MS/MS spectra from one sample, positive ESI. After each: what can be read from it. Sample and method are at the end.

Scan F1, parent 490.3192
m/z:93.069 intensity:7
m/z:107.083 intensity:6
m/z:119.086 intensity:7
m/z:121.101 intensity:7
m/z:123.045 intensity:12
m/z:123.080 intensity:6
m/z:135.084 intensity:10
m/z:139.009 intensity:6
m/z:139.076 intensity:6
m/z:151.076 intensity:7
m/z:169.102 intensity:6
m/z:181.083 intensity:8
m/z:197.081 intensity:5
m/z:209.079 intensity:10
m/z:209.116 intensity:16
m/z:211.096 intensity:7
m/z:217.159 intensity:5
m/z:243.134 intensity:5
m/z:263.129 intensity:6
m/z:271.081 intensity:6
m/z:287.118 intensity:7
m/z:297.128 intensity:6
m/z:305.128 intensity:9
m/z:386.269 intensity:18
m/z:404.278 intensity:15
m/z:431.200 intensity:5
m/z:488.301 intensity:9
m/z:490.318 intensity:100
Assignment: Best ion formula, uncertain: C28H44NO6+. A better scan would help confirm this. Estimated probability 0.79. Elutes at 4.8 min.
Fragment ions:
  93.069 C7H9+
  119.086 C9H11+
  121.101 C9H13+
  123.080 C8H11O+
  139.076 C8H11O2+
  151.076 C9H11O2+
  169.102 C13H13+
  197.081 C10H13O4+
  211.096 C11H15O4+
  217.159 C15H21O+
  263.129 C15H19O4+
  490.318 precursor

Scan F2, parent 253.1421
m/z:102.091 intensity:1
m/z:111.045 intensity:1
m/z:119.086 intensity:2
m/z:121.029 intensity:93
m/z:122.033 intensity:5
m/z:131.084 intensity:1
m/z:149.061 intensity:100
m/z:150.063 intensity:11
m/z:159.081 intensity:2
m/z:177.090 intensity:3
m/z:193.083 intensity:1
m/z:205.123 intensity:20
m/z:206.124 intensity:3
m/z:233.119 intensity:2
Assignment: Ion formula C12H22NaO4+; adduct and structure open. This ion alone may not settle the call. Elutes at 4.8 min.

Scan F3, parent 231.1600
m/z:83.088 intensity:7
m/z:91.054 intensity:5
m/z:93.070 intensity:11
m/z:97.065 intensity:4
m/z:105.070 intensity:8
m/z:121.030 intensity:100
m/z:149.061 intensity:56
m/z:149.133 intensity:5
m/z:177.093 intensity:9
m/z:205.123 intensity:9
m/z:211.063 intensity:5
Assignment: Ion formula C12H23O4+; adduct and structure open. Much of the strong signal is not assigned to this ion. Elutes at 4.8 min.

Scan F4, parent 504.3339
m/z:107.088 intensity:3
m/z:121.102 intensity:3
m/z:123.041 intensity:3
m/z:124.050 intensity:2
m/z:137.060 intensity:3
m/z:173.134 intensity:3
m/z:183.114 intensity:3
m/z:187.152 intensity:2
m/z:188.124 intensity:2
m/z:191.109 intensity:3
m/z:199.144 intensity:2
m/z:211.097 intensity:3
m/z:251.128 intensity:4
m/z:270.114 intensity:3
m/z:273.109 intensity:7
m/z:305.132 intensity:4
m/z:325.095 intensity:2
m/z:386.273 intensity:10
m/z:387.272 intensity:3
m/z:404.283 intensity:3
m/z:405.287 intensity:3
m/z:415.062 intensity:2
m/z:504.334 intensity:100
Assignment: Best ion formula, uncertain: C29H46NO6+. A better scan would help confirm this. Estimated probability 0.76. Elutes at 4.8 min.
Fragment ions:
  107.088 C8H11+
  121.102 C9H13+
  137.060 C8H9O2+
  173.134 C13H17+
  191.109 C12H15O2+
  211.097 C11H15O4+
  251.128 C14H19O4+
  270.114 C16H16NO3+
  386.273 C24H36NO3+ (loss of C5H10O3)
  387.272 C28H35O+ (loss of CH11NO5)
  404.283 C24H38NO4+ (loss of C5H8O2)
  504.334 precursor

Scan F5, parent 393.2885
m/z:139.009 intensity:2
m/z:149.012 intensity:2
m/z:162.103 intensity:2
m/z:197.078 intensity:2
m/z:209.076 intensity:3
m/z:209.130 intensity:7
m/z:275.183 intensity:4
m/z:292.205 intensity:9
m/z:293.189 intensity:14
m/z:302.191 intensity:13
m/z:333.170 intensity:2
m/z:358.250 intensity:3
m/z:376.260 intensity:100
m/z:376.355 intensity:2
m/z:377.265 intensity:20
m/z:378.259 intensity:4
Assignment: Tentatively CC(C)(C)C(=O)Nc1cc(NC(=O)C(C)(C)C)cc(NC(=O)C(C)(C)C)c1 (C21H33N3O3, [M+NH4]+). Estimated probability 0.66. Elutes at 5.5 min.
Fragment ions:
  209.130 C11H17N2O2+ (loss of C10H20N2O)
  292.205 C16H26N3O2+ (loss of C5H11NO)
  293.189 C16H25N2O3+ (loss of C5H12N2)
  376.260 C21H34N3O3+ (loss of NH3)
Structure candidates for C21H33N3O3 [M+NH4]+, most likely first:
  CC(C)(C)C(=O)Nc1cc(NC(=O)C(C)(C)C)cc(NC(=O)C(C)(C)C)c1: 66%
  N-[3,5-bis(2-methylbutanoylamino)phenyl]-2-methylbutanamide, CCC(C)C(=O)Nc1cc(NC(=O)C(C)CC)cc(NC(=O)C(C)CC)c1: 5%
  something else: 29%

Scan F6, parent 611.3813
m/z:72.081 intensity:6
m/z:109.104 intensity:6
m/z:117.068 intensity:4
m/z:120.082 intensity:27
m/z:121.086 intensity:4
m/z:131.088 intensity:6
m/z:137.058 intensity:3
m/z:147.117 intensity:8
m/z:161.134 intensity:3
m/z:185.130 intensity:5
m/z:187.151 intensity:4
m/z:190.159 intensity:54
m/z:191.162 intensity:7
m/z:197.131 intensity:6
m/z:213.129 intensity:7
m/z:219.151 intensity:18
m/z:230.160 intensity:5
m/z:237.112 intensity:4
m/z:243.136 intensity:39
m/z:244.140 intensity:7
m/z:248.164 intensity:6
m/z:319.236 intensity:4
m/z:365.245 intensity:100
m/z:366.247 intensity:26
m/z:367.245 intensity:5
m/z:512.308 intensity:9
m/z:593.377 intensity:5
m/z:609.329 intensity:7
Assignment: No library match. Formula: undetermined. Small ions: 120.082 C8H10N+, 72.081 C4H10N+. Elutes at 5.6 min.

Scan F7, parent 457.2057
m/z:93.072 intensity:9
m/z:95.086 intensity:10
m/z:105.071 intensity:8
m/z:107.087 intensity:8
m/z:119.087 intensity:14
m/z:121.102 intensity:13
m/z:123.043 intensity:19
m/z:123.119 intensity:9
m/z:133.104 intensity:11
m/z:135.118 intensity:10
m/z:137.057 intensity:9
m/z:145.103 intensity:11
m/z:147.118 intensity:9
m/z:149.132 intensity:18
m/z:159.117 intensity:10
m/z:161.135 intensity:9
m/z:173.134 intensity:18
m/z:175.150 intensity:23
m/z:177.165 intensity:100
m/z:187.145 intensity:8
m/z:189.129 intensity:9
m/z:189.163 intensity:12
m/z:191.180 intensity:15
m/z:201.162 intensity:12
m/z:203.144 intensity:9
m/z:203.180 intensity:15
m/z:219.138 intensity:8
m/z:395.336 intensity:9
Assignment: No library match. Formula: undetermined. Small ions: 173.134 C13H17+, 147.118 C11H15+, 145.103 C11H13+, 135.118 C10H15+, 123.119 C9H15+, 119.087 C9H11+, 107.087 C8H11+, 105.071 C8H9+, 95.086 C7H11+, 93.072 C7H9+. Elutes at 5.6 min.

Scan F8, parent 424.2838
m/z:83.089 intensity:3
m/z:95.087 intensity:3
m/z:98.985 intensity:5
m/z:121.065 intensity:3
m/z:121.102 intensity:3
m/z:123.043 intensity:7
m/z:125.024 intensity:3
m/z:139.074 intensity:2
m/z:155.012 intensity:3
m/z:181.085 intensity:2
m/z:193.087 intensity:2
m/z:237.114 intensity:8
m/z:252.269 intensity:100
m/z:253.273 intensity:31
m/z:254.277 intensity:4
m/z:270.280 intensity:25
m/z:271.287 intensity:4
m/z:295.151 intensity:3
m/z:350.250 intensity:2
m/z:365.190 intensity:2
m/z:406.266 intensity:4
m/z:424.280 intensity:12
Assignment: Likely formula C20H42NO6P ([M+H]+, ion C20H43NO6P+). Estimated probability 0.86. Elutes at 6.2 min.
Fragment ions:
  98.985 H4O4P+
  252.269 C17H34N+ (loss of C3H9O6P)
  270.280 C17H36NO+ (loss of C3H7O5P)

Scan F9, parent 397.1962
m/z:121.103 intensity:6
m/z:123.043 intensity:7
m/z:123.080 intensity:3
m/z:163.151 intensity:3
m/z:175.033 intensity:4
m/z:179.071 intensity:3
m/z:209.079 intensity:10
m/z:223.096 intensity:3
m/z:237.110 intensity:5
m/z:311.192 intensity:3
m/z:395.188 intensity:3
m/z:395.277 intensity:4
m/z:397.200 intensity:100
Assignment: Best ion formula, uncertain: C22H30NaO5+. A better scan would help confirm this. Estimated probability 0.64. Elutes at 6.4 min.
Fragment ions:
  121.103 C9H13+
  163.151 C12H19+
  179.071 C10H11O3+
  209.079 C9H14NaO4+ (loss of C13H16O)
  223.096 C10H16NaO4+ (loss of C12H14O)
  397.200 precursor

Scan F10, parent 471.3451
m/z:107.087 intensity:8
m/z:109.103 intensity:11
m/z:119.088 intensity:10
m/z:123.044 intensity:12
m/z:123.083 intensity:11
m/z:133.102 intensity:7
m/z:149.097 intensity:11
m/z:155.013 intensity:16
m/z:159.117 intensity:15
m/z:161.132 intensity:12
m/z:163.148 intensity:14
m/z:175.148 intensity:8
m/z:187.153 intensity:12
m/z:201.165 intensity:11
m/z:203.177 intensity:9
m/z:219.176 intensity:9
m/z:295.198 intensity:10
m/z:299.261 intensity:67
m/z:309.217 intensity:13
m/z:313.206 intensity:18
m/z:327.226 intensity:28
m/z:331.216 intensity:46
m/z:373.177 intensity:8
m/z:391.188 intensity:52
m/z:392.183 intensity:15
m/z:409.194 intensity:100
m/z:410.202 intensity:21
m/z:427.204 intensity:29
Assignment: Best ion formula, uncertain: C30H47O4+. A better scan would help confirm this. Much of the strong signal is not assigned to this ion. Elutes at 6.4 min.

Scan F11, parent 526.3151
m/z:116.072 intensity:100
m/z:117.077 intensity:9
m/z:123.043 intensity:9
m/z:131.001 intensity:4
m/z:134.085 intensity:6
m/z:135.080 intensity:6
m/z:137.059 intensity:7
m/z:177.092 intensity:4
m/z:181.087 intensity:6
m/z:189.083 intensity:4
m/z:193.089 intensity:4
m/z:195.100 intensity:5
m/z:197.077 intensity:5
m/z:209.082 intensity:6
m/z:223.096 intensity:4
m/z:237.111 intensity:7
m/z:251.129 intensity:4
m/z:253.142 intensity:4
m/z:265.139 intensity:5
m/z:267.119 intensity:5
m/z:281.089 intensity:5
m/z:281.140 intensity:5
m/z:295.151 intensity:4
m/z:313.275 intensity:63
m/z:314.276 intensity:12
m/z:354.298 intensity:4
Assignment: A weak lead: LPS 18:0, C24H48NO9P, [M+H]+. Estimated probability 0.62. Elutes at 6.5 min.
Fragment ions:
  116.072 C5H10NO2+
  135.080 C9H11O+
  181.087 C10H13O3+
  209.082 C11H13O4+
  251.129 C14H19O4+
  281.140 C15H21O5+
  313.275 C19H37O3+

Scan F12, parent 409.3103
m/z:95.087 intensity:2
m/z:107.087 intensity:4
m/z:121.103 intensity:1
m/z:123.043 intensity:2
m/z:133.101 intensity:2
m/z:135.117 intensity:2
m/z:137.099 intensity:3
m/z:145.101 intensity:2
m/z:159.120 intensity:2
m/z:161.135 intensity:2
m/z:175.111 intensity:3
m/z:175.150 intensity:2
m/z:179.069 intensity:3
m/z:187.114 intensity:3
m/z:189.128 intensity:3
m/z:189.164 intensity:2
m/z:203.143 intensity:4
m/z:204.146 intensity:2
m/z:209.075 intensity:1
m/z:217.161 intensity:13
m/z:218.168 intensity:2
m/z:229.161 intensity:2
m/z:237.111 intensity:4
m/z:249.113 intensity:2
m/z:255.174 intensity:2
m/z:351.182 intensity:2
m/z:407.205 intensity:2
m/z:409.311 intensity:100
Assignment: Likely formula C28H40O2 ([M+H]+, ion C28H41O2+). A better scan would help confirm this. Estimated probability 0.89. Elutes at 7.7 min.
Fragment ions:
  95.087 C7H11+
  107.087 C8H11+
  121.103 C9H13+
  133.101 C10H13+
  135.117 C10H15+
  145.101 C11H13+
  161.135 C12H17+
  175.111 C12H15O+
  175.150 C13H19+
  187.114 C13H15O+
  189.128 C13H17O+
  189.164 C14H21+
  203.143 C14H19O+
  217.161 C15H21O+ (loss of C13H20O)
  229.161 C16H21O+ (loss of C12H20O)
  255.174 C18H23O+ (loss of C10H18O)
  409.311 precursor
Structure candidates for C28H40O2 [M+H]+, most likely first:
  CC1CC(=O)CC2(C)C1CCC1(C)C2CC=C2C3=C(CCC(C)(C)C3=O)CCC21C: 22%
  CC1(C)CC(=O)C2=C(C1)C1=CCC3C(C)(CCC4C(C)(C)C(=O)CCC43C)C1CC2: 11%
  something else: 67%

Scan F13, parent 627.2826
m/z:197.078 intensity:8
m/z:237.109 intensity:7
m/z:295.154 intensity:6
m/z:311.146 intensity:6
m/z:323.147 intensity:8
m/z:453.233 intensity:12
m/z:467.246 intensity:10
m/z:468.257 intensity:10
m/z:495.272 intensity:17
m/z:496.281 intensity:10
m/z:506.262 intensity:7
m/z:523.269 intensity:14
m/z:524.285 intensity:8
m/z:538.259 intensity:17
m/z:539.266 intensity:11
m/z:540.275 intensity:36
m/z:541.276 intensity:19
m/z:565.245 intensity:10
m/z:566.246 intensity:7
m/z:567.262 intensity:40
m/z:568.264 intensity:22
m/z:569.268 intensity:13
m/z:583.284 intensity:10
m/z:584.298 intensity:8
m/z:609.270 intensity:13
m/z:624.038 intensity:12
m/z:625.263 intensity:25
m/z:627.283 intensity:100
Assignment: Best ion formula, uncertain: C35H39N4O7+. A better scan would help confirm this. Estimated probability 0.72. Elutes at 7.9 min.
Fragment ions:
  197.078 C5H13N2O6+
  311.146 C23H19O+
  323.147 C24H19O+
  524.285 C34H38NO4+ (loss of CHN3O3)
  539.266 C32H35N4O4+ (loss of C3H4O3)
  541.276 C33H37N2O5+ (loss of C2H2N2O2)
  565.245 C33H33N4O5+ (loss of C2H6O2)
  567.262 C33H35N4O5+ (loss of C2H4O2)
  609.270 C35H37N4O6+ (loss of H2O)
  627.283 precursor
Structure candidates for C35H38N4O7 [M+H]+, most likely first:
  CCC1c2cc3[nH]c4c(c3C)C(=O)C(O)(C(=O)OC)c4c3nc(cc4[nH]c(cc(n2)C1C)c(C(C)=O)c4C)C(C)C3CCC(=O)O: 25%
  something else: 75%

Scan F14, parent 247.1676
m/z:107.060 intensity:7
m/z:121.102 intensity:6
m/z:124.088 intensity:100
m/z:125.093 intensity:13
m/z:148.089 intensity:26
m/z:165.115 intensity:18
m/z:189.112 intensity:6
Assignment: Best ion formula, uncertain: C12H19N6+. Estimated probability 0.74. Elutes at 8.4 min.
Fragment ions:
  107.060 C6H7N2+ (loss of C6H12N4)
  124.088 C6H10N3+ (loss of C6H9N3)
  148.089 C8H10N3+ (loss of C4H9N3)
  165.115 C8H13N4+ (loss of C4H6N2)

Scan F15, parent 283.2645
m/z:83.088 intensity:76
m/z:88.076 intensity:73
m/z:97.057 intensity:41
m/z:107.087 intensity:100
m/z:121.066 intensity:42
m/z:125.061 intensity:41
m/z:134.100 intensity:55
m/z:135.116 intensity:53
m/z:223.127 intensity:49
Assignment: Likely formula C18H34O2 ([M+H]+, ion C18H35O2+). Much of the strong signal is not assigned to this ion. Elutes at 8.4 min.

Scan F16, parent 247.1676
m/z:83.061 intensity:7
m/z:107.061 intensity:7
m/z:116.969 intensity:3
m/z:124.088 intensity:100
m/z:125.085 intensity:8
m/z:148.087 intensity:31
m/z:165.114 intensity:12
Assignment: Best ion formula, uncertain: C12H19N6+. Estimated probability 0.74. Elutes at 8.9 min.
Fragment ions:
  83.061 C4H7N2+ (loss of C8H12N4)
  107.061 C6H7N2+ (loss of C6H12N4)
  124.088 C6H10N3+ (loss of C6H9N3)
  148.087 C8H10N3+ (loss of C4H9N3)
  165.114 C8H13N4+ (loss of C4H6N2)

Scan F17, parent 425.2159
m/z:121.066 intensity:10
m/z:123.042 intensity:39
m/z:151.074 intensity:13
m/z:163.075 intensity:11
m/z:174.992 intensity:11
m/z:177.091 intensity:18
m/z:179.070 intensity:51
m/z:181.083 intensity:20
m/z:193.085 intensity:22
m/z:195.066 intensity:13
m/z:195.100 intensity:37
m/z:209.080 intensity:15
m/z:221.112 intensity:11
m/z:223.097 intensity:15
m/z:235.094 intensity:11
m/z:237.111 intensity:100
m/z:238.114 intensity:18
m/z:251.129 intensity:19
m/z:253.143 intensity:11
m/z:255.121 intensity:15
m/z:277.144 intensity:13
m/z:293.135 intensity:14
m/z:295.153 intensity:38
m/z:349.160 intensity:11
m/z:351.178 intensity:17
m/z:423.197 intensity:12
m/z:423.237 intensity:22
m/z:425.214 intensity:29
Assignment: Likely formula C20H34O8 ([M+Na]+, ion C20H34NaO8+). Estimated probability 0.89. Elutes at 8.9 min.
Fragment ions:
  121.066 C8H9O+
  151.074 C7H12NaO2+
  163.075 C8H12NaO2+
  181.083 C8H14NaO3+
  193.085 C9H14NaO3+
  195.066 C10H11O4+
  195.100 C9H16NaO3+
  235.094 C11H16NaO4+ (loss of C9H18O4)
  251.129 C14H19O4+ (loss of C6H15NaO4)
  253.143 C12H22NaO4+ (loss of C8H12O4)
  255.121 C11H20NaO5+ (loss of C9H14O3)
  277.144 C14H22NaO4+ (loss of C6H12O4)
  295.153 C14H24NaO5+ (loss of C6H10O3)
  351.178 C17H28NaO6+ (loss of C3H6O2)
  425.214 precursor

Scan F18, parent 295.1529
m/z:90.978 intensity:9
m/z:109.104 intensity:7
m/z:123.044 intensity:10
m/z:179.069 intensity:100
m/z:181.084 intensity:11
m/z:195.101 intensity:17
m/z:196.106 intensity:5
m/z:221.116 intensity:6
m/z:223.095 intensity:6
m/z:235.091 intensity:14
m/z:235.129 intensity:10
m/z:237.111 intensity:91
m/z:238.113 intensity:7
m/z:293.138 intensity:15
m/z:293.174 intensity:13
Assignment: Best ion formula, uncertain: C14H24NaO5+. Estimated probability 0.80. Elutes at 9.1 min.
Fragment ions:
  179.069 C8H12NaO3+ (loss of C6H12O2)
  181.084 C8H14NaO3+ (loss of C6H10O2)
  195.101 C9H16NaO3+ (loss of C5H8O2)
  221.116 C11H18NaO3+ (loss of C3H6O2)
  223.095 C10H16NaO4+ (loss of C4H8O)
Structure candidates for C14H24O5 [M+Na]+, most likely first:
  1,2-bis[(4S)-2,2-dimethyl-1,3-dioxolan-4-yl]but-3-en-2-ol, C=CC(O)(CC1COC(C)(C)O1)C1COC(C)(C)O1: 16%
  something else: 84%

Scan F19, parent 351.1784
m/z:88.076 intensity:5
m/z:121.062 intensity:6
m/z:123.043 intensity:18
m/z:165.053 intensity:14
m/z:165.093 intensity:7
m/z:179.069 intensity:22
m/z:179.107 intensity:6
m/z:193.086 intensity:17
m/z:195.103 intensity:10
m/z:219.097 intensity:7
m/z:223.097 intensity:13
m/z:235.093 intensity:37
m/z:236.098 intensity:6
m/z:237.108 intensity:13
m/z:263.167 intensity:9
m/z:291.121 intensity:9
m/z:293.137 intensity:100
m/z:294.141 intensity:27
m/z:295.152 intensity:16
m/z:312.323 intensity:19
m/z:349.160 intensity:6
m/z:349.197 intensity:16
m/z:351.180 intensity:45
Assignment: Likely formula C17H28O6 ([M+Na]+, ion C17H28NaO6+). Estimated probability 0.81. Elutes at 9.1 min.
Fragment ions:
  121.062 C6H10NaO+
  165.053 C7H10NaO3+ (loss of C10H18O3)
  165.093 C10H13O2+ (loss of C7H15NaO4)
  179.069 C8H12NaO3+ (loss of C9H16O3)
  195.103 C11H15O3+ (loss of C6H13NaO3)
  235.093 C11H16NaO4+ (loss of C6H12O2)
  263.167 C16H23O3+ (loss of CH5NaO3)
  291.121 C14H20NaO5+ (loss of C3H8O)
  293.137 C14H22NaO5+ (loss of C3H6O)
  295.152 C14H24NaO5+ (loss of C3H4O)
  351.180 precursor

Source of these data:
Sample origin: Ceratotherium simum simum
Mass spectrometer: maXis
Study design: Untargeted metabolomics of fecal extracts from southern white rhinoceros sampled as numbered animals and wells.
This injection: material: feces; method: C18 RP-UHPLC, positive mode, Bruker maXis Impact; extract: methanol
Dataset: SD Zoo - TheWilds - Maxis
Keywords: Rhino, fecal
